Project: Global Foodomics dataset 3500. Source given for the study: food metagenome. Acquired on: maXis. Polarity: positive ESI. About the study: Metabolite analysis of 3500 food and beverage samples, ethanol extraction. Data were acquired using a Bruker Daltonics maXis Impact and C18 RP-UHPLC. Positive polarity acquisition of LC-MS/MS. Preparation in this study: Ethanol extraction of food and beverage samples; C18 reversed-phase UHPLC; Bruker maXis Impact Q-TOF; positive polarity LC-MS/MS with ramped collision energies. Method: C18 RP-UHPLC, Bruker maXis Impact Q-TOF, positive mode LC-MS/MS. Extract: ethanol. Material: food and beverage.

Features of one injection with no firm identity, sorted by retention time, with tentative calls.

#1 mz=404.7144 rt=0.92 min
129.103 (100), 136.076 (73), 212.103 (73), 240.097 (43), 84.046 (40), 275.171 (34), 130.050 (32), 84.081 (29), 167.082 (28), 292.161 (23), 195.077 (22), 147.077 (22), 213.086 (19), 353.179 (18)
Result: Low-mass fragments fit 147.077 C5H11N2O3+, 130.050 C5H8NO3+, 129.103 C6H13N2O+, 84.081 C5H10N+.

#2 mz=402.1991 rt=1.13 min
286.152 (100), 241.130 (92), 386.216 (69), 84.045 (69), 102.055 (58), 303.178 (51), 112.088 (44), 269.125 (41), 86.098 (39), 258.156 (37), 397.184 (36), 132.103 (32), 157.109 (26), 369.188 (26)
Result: Low-mass fragments fit 132.103 C6H14NO2+, 102.055 C4H8NO2+, 84.045 C4H6NO+.

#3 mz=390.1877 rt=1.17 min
231.097 (100, C9H15N2O5+ loss of C7H13NO3), 132.102 (98, C6H14NO2+), 102.055 (86, C4H8NO2+), 243.136 (84, C11H19N2O4+ loss of C5H9NO4), 84.046 (82, C4H6NO+), 167.082 (69, C8H11N2O2+), 197.128 (66, C10H17N2O2+ loss of C6H11NO6), 195.078 (57, C9H11N2O3+ loss of C7H17NO5), 213.086 (40), 129.066 (32, C5H9N2O2+), 241.081 (29), 86.098 (26), 168.068 (23, C11H8N2+•), 232.100 (20)
Result: Tentatively Glu-Glu-Ile, CCC(C)C(NC(=O)C(CCC(=O)O)NC(=O)C(N)CCC(=O)O)C(=O)O or a related isomer (C16H27N3O8, [M+H]+).
Ranked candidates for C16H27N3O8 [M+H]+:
  30% Glu-Glu-Leu, CC(C)CC(NC(=O)C(CCC(=O)O)NC(=O)C(N)CCC(=O)O)C(=O)O
  8% Glu-Glu-Ile, CCC(C)C(NC(=O)C(CCC(=O)O)NC(=O)C(N)CCC(=O)O)C(=O)O
  62% other

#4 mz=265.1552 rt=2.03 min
120.081 (100, C8H10N+ loss of C6H11NO3), 72.082 (39), 166.085 (14), 103.054 (10, C8H7+ loss of C6H14N2O3), 121.085 (10), 116.070 (8, C5H10NO2+ loss of C9H11NO), 149.060 (5, C9H9O2+ loss of C5H12N2O)
Result: Likely formula C14H20N2O3 ([M+H]+, ion C14H21N2O3+).
Ranked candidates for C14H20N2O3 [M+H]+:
  10% Valylphenylalanine, CC(C)C(N)C(=O)NC(Cc1ccccc1)C(=O)O
  90% other

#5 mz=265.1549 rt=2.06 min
120.081 (100, C8H10N+ loss of C6H11NO3), 72.082 (41, C4H10N+ loss of C10H11NO3), 166.086 (13, C9H12NO2+ loss of C5H9NO), 121.084 (9), 103.055 (6, C8H7+ loss of C6H14N2O3), 131.050 (4, C9H7O+ loss of C5H14N2O2), 116.073 (4), 167.091 (3), 149.060 (2), 107.048 (2)
Result: Likely Phenylalanylvaline, CC(C)C(NC(=O)C(N)Cc1ccccc1)C(=O)O or a close isomer (C14H20N2O3, [M+H]+). This scan alone may not settle the call.
Ranked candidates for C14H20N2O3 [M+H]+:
  74% Phenylalanylvaline, CC(C)C(NC(=O)C(N)Cc1ccccc1)C(=O)O
  26% other

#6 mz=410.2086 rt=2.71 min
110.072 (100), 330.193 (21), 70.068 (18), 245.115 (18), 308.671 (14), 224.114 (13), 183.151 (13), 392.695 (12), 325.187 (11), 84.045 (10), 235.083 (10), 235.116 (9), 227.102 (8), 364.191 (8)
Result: Low-mass fragments fit 110.072 C5H8N3+, 84.045 C4H6NO+.

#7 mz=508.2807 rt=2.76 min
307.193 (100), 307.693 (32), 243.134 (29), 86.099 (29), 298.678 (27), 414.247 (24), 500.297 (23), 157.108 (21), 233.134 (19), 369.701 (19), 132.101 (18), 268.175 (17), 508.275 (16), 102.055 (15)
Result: Low-mass fragments fit 157.108 C6H13N4O+, 102.055 C4H8NO2+.

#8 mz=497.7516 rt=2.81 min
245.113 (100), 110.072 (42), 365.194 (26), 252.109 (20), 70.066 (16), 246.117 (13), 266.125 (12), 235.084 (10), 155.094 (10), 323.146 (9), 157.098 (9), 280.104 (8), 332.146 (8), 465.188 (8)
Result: Low-mass fragments fit 157.098 C7H13N2O2+.

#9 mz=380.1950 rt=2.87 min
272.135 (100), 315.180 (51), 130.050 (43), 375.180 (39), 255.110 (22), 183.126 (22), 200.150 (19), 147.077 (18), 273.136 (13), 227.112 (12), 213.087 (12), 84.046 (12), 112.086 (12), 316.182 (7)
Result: Low-mass fragments fit 147.077 C5H11N2O3+, 130.050 C5H8NO3+.

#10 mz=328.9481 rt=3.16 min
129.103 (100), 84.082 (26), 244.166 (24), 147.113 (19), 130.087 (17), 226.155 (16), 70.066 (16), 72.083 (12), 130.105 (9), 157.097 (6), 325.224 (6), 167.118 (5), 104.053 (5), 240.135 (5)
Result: Low-mass fragments fit 84.082 C5H10N+.

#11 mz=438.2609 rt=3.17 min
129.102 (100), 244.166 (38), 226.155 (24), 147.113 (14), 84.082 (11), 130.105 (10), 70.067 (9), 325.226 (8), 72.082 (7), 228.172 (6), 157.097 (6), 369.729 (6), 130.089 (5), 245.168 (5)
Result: Low-mass fragments fit 147.113 C6H15N2O2+, 84.082 C5H10N+.

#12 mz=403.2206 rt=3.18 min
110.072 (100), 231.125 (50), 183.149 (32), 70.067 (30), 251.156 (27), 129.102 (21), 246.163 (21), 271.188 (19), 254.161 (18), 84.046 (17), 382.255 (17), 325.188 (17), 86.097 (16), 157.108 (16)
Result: Low-mass fragments fit 157.108 C6H13N4O+, 86.097 C5H12N+.

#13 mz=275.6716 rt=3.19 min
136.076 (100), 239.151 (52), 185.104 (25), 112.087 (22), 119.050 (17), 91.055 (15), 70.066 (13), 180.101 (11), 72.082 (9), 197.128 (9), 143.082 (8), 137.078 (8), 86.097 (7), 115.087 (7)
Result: No annotation.

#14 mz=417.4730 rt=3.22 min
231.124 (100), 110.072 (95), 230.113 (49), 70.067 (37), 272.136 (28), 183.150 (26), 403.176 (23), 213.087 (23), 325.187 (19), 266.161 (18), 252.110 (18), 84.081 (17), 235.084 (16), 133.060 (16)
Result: Low-mass fragments fit 84.081 C5H10N+.

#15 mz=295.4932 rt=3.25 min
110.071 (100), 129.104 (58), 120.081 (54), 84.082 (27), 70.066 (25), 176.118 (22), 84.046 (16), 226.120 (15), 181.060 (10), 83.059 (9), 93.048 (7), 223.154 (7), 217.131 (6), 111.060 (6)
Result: No annotation.

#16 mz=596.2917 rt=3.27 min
230.114 (100, C9H16N3O4+), 252.109 (26), 213.087 (12, C9H13N2O4+), 380.169 (11), 231.117 (11), 550.273 (9), 235.083 (8, C10H11N4O3+), 437.188 (7), 133.062 (7, C4H9N2O3+), 522.278 (4), 227.102 (4, C10H15N2O4+), 363.142 (4), 329.183 (3), 70.067 (3)
Result: Ion formula probably C25H43N5NaO10+. Another ion of the same compound would help confirm this.

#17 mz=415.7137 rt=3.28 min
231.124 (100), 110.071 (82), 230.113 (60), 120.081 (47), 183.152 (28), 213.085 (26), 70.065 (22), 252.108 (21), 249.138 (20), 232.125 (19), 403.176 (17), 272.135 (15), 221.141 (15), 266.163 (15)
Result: Low-mass fragments fit 120.081 C8H10N+, 110.071 C5H8N3+, 70.065 C4H8N+.

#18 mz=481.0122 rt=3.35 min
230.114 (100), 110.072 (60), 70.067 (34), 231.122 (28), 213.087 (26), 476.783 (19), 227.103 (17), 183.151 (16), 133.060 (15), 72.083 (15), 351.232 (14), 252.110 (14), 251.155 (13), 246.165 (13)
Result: Low-mass fragments fit 110.072 C5H8N3+.

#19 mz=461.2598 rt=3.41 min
279.134 (100), 129.103 (61, C6H13N2O+), 183.150 (43, C10H19N2O+), 84.081 (38, C5H10N+), 200.103 (35, C8H14N3O3+), 70.066 (32, C4H8N+), 157.132 (25), 201.088 (23, C8H13N2O4+), 84.045 (20, C4H6NO+), 226.119 (17, C10H16N3O3+), 412.243 (16), 425.257 (15), 101.072 (15, C4H9N2O+), 86.097 (13, C5H12N+)
Result: Ion formula probably C20H37N4O8+. This scan alone may not settle the call.

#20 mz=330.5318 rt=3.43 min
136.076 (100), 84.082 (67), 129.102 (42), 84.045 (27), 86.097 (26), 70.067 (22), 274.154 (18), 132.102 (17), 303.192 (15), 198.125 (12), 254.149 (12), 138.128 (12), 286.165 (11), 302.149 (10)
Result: Low-mass fragments fit 129.102 C6H13N2O+, 86.097 C5H12N+, 84.082 C5H10N+, 84.045 C4H6NO+.

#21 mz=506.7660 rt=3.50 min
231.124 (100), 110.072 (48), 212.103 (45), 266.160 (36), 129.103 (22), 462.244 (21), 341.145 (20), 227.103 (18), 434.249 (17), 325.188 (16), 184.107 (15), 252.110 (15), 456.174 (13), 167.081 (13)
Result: Low-mass fragments fit 129.103 C6H13N2O+.

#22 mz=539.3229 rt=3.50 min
244.129 (100, C10H18N3O4+), 226.154 (88), 216.098 (76, C8H14N3O4+), 425.251 (69), 524.318 (69), 226.119 (64, C10H16N3O3+), 354.215 (43, C18H30N2O5+•), 129.103 (42, C6H13N2O+), 325.224 (39, C16H29N4O3+), 105.066 (37, C3H9N2O2+), 438.308 (36), 356.194 (36), 147.076 (34, C5H11N2O3+), 535.361 (27)
Result: Likely formula C30H42N4O5 ([M+H]+, ion C30H43N4O5+). This scan alone may not settle the call.
Ranked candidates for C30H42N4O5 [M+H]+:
  12% COc1ccc(C=CC(=O)N2CCCCNCCCNC(c3ccc(O)cc3)CC(=O)NCCC2)cc1OC (in silico)
  88% other

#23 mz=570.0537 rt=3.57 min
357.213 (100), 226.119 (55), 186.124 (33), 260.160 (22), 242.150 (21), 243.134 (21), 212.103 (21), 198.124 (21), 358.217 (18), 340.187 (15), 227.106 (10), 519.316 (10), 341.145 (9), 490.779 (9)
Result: Unassigned.

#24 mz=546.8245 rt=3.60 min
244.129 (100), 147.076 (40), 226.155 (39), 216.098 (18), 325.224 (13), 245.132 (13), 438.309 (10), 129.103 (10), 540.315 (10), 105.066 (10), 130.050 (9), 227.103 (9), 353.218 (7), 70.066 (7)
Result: Low-mass fragments fit 147.076 C5H11N2O3+, 130.050 C5H8NO3+, 129.103 C6H13N2O+, 105.066 C3H9N2O2+.

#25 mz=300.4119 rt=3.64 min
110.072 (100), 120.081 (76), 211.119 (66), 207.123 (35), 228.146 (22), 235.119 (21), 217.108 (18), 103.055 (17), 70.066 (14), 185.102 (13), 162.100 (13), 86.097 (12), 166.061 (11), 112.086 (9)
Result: Low-mass fragments fit 86.097 C5H12N+.

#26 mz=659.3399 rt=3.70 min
245.114 (100), 217.134 (22, C13H17N2O+), 489.234 (18, C24H33N4O7+ loss of C8H14N2O2), 246.117 (13), 268.166 (10, C13H22N3O3+), 392.182 (7, C19H26N3O6+), 490.237 (5), 171.113 (4, C8H15N2O2+), 70.066 (4), 387.239 (4), 415.233 (3), 218.137 (3), 560.272 (3), 169.098 (3)
Result: Likely CC(NC(=O)C(N)C(C)C)C(=O)N1CCCC1C(=O)NC(Cc1ccccc1)C(=O)N1CCCC1C(=O)NC(CCC(=O)O)C(=O)O or a close isomer (C32H46N6O9, [M+H]+).
Ranked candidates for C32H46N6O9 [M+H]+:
  80% CC(NC(=O)C(N)C(C)C)C(=O)N1CCCC1C(=O)NC(Cc1ccccc1)C(=O)N1CCCC1C(=O)NC(CCC(=O)O)C(=O)O
  20% other

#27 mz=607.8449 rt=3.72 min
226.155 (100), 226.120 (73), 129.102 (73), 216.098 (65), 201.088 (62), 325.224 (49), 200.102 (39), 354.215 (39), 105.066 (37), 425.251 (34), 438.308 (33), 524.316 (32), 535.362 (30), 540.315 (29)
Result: Low-mass fragments fit 105.066 C3H9N2O2+.

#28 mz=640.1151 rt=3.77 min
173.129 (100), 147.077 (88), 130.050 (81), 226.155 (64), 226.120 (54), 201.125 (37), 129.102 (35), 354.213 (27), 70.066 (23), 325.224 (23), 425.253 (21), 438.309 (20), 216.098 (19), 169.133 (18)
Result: Low-mass fragments fit 173.129 C8H17N2O2+, 147.077 C5H11N2O3+, 130.050 C5H8NO3+, 129.102 C6H13N2O+.

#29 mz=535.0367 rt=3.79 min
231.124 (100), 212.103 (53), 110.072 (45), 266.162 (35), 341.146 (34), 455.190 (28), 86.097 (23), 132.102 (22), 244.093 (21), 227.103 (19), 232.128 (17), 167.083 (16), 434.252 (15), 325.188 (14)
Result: Low-mass fragments fit 132.102 C6H14NO2+, 86.097 C5H12N+.
